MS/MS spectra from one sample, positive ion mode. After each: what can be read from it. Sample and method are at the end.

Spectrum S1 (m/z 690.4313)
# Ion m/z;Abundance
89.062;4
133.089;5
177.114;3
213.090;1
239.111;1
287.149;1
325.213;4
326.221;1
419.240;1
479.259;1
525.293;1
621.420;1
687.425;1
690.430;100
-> Small ions: 89.062 C4H9O2+. Often a marker: 89.062 (polyethylene glycol unit); isomers are possible. Candidate ion formulas, none certain: C35H61N3NaO9+ 0.15. RT 479 s.

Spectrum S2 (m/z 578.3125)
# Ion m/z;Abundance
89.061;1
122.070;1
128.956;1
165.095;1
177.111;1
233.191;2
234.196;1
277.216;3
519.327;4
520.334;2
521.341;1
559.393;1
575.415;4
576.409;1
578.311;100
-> Tentative composition C29H49NNaO7S+. This ion alone may not settle the call. RT 444 s.

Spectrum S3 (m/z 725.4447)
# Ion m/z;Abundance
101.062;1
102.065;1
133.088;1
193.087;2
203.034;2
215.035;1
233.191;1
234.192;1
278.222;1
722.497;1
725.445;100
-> Tentative composition C43H67O5P2+. This scan alone may not settle the call. RT 441 s.

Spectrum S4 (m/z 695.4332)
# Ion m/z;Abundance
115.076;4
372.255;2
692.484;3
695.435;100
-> Tentative composition C36H64NaO11+. This ion alone may not settle the call. RT 460 s.
Assigned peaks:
- 115.076 C6H11O2+
- 695.435 C36H64NaO11+ precursor

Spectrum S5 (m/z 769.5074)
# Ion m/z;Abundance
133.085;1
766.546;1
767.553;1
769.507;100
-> Composition C40H74NaO12+; not identified further. This ion alone may not settle the call. RT 461 s.

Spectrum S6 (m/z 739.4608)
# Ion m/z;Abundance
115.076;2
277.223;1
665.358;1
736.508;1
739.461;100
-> Tentatively CCCCCCCCc1ccc(OCCOCCOCCOCCOCCOCCOCCOCCOCCOCCOC(=O)CCC)cc1 (C38H68O12, [M+Na]+). This ion alone may not settle the call. RT 455 s.
Assigned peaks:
- 115.076 C6H11O2+
- 739.461 C38H68NaO12+ precursor

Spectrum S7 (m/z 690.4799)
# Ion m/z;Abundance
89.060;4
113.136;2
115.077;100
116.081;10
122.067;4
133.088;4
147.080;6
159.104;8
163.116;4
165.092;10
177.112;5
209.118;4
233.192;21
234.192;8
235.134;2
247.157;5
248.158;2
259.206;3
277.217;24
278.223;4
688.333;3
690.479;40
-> Tentatively CCCCCCCCc1ccc(OCCOCCOCCOCCOCCOCCOCCOCCOCCOC(=O)CCC)cc1 (C36H64O11, [M+NH4]+). This scan alone may not settle the call. RT 458 s.
Assigned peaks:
- 115.077 C6H11O2+
- 147.080 C10H11O+
- 159.104 C8H15O3+
- 165.092 C10H13O2+
- 177.112 C8H17O4+
- 209.118 C12H17O3+
- 233.192 C16H25O+
- 247.157 C12H23O5+
- 277.217 C18H29O2+
- 690.479 C36H68NO11+ precursor
Structure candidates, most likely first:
- CCCCCCCCc1ccc(OCCOCCOCCOCCOCCOCCOCCOCCOCCOC(=O)CCC)cc1 as [M+NH4]+ 0.56
- C=COCCOCCOCCOCCOCCOCCOCCOCCOCCOCCOc1ccc(CCCCCCCC)cc1 as [M+NH4]+ 0.06
- CCCCCCCCc1ccc(OCCOCCOCCOCCOCCOCCOCCOCCOCCOCCOCCN)cc1 as [M+H]+ 0.04
- not listed 0.34

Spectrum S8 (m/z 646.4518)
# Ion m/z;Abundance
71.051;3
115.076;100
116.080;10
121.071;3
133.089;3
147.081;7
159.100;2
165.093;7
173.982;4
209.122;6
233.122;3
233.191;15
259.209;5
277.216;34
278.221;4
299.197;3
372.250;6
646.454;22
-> Tentatively CCCCCCCCc1ccc(OCCOCCOCCOCCOCCOCCOCCOCCOC(=O)CCC)cc1 (C34H60O10, [M+NH4]+). Class: Benzene and substituted derivatives. RT 460 s.
Assigned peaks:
- 115.076 C6H11O2+
- 147.081 C10H11O+
- 165.093 C10H13O2+
- 233.191 C16H25O+
- 259.209 C18H27O+
- 277.216 C18H29O2+
- 646.454 C34H64NO10+ precursor
Structure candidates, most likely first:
- CCCCCCCCc1ccc(OCCOCCOCCOCCOCCOCCOCCOCCOC(=O)CCC)cc1 as [M+NH4]+ 0.69
- CCCCCCCCc1ccc(OCCOCCOCCOCCOCCOCCOCCOCCOCCOCCN)cc1 as [M+H]+ 0.05
- C=COCCOCCOCCOCCOCCOCCOCCOCCOCCOc1ccc(CCCCCCCC)cc1 as [M+NH4]+ 0.05
- not listed 0.21

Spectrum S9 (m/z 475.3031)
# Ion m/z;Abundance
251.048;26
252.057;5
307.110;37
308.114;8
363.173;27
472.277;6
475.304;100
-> C28H44O4P+; most likely C28H43O4P as [M+H]+. No structure assigned. RT 473 s.
Assigned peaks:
- 251.048 C12H12O4P+
- 307.110 C16H20O4P+
- 363.173 C20H28O4P+
- 475.304 C28H44O4P+ precursor
Structure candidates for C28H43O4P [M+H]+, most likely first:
- bis(2,4-ditert-butylphenyl) hydrogen phosphate, CC(C)(C)c1ccc(OP(=O)(O)Oc2ccc(C(C)(C)C)cc2C(C)(C)C)c(C(C)(C)C)c1 0.30
- bis(2,6-ditert-butylphenyl) hydrogen phosphate, CC(C)(C)c1cccc(C(C)(C)C)c1OP(=O)(O)Oc1c(C(C)(C)C)cccc1C(C)(C)C 0.07
- CC(C)(C)CC(C)(C)c1ccc(OP(=O)(O)Oc2ccc(C(C)(C)CC(C)(C)C)cc2)cc1 0.04
- bis(3,5-ditert-butylphenyl) hydrogen phosphate, CC(C)(C)c1cc(OP(=O)(O)Oc2cc(C(C)(C)C)cc(C(C)(C)C)c2)cc(C(C)(C)C)c1 0.03
- not listed 0.56

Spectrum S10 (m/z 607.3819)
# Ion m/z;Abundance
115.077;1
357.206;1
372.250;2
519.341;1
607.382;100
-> Tentatively CCCCCCCCc1ccc(OCCOCCOCCOCCOCCOCCOCCOC(=O)CCC)cc1 (C32H56O9, [M+Na]+). This ion alone may not settle the call. RT 463 s.
Assigned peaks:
- 115.077 C6H11O2+
- 357.206 C20H30NaO4+
- 607.382 C32H56NaO9+ precursor

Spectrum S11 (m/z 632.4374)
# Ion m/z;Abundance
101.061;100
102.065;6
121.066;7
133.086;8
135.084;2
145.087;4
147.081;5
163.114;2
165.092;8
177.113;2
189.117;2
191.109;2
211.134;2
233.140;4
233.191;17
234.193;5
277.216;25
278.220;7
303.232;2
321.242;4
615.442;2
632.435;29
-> Tentatively CCCCCCCCc1ccc(OCCOCCOCCOCCOCCOCCOCCOCCC(=O)OCC)cc1 or a related isomer (C33H58O10, [M+NH4]+). RT 445 s.
Assigned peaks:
- 101.061 C5H9O2+
- 121.066 C8H9O+
- 147.081 C10H11O+
- 165.092 C10H13O2+
- 233.140 C11H21O5+
- 233.191 C16H25O+
- 277.216 C18H29O2+
- 632.435 C33H62NO10+ precursor
Structure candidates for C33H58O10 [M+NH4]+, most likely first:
- CCC(=O)OCCOCCOCCOCCOCCOCCOCCOCCOc1ccc(C(C)(C)CC(C)(C)C)cc1 (in silico) 0.08
- CCCCCCCCc1ccc(OCCOCCOCCOCCOCCOCCOCCOCCC(=O)OCC)cc1 0.03
- not listed 0.89

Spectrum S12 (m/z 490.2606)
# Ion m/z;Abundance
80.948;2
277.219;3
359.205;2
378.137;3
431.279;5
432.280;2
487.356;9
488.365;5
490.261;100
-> Tentative composition C25H41NNaO5S+. This ion alone may not settle the call. RT 448 s.

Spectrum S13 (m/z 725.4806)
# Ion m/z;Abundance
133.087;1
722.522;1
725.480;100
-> Composition C38H70NaO11+; not identified further. This ion alone may not settle the call. RT 463 s.

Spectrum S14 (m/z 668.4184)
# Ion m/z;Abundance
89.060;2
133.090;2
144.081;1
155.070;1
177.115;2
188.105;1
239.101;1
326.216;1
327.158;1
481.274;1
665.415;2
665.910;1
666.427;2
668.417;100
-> Tentative composition C36H62NO8S+. This scan alone may not settle the call. RT 480 s.
Assigned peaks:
- 144.081 C10H10N+
- 155.070 C8H11O3+
- 327.158 C20H23O4+
- 668.417 C36H62NO8S+ precursor

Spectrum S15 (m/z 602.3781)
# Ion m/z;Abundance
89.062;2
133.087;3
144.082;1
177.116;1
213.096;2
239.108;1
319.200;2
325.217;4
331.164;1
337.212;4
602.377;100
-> Tentative composition C27H56NO13+. This scan alone may not settle the call. RT 484 s.
Assigned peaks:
- 89.062 C4H9O2+
- 213.096 C7H17O7+
- 239.108 C16H15O2+
- 325.217 C22H29O2+
- 331.164 C12H27O10+
- 602.377 C27H56NO13+ precursor

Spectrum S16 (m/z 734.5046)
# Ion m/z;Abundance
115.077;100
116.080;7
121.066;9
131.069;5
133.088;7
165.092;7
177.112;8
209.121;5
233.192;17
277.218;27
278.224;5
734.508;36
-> Tentatively CCCCCCCCc1ccc(OCCOCCOCCOCCOCCOCCOCCOCCOCCOCCOC(=O)CCC)cc1 (C38H68O12, [M+NH4]+). Class: Phenol ethers. RT 457 s.
Assigned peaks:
- 115.077 C6H11O2+
- 121.066 C8H9O+
- 165.092 C10H13O2+
- 177.112 C8H17O4+
- 233.192 C16H25O+
- 277.218 C18H29O2+
- 734.508 C38H72NO12+ precursor
Structure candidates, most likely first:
- CCCCCCCCc1ccc(OCCOCCOCCOCCOCCOCCOCCOCCOCCOCCOC(=O)CCC)cc1 as [M+NH4]+ 0.60
- C=COCCOCCOCCOCCOCCOCCOCCOCCOCCOCCOCCOc1ccc(CCCCCCCC)cc1 as [M+NH4]+ 0.05
- CCCCCCCCc1ccc(OCCOCCOCCOCCOCCOCCOCCOCCOCCOCCOCCOCCN)cc1 as [M+H]+ 0.04
- CCCC(=O)OCCOCCOCCOCCOCCOCCOCCOCCOCCOCCOc1ccc(C(C)(C)CC(C)(C)C)cc1 as [M+NH4]+ (in silico) 0.03
- not listed 0.28

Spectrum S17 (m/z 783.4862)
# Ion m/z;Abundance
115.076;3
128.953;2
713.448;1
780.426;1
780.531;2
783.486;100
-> Composition C40H72NaO13+; not identified further. This ion alone may not settle the call. RT 455 s.

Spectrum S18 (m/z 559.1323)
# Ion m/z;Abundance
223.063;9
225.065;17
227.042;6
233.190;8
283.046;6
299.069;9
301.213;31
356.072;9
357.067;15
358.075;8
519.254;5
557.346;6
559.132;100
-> Reads as siloxane background ion. This scan alone may not settle the call. RT 496 s.

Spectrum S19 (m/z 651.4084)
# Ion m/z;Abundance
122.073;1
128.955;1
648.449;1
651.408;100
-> Composition C34H60NaO10+; not identified further. This ion alone may not settle the call. RT 462 s.

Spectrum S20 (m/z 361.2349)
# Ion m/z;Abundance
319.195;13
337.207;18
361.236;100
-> Tentative composition C22H33O4+. This scan alone may not settle the call. RT 473 s.

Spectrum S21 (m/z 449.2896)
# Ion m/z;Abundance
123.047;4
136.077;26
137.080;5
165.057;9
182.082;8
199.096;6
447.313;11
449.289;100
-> Tentative composition C24H42NaO6+. This ion alone may not settle the call. RT 457 s.

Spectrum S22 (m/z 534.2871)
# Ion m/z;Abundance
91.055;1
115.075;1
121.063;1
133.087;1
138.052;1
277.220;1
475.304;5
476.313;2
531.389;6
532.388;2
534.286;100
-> Tentative composition C27H45NNaO6S+. This scan alone may not settle the call. RT 445 s.
Assigned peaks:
- 91.055 C7H7+
- 115.075 C6H11O2+
- 121.063 C6H10NaO+
- 138.052 C5H9NNaO2+
- 475.304 C26H44NaO6+ (CHNS lost)
- 534.286 C27H45NNaO6S+ precursor

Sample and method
Organism or sample type: Homo sapiens
Acquired on: maXis
Preparation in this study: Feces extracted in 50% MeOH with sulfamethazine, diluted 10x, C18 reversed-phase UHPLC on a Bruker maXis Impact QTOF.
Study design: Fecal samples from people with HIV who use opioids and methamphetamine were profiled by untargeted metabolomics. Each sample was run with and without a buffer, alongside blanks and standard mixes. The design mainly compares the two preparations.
Sample metadata: extract: 50% methanol; clinical group: HIV infection with opioid and methamphetamine addiction; treatment: with buffer; method: C18 RP-UHPLC, Bruker maXis Impact; material: feces
Project: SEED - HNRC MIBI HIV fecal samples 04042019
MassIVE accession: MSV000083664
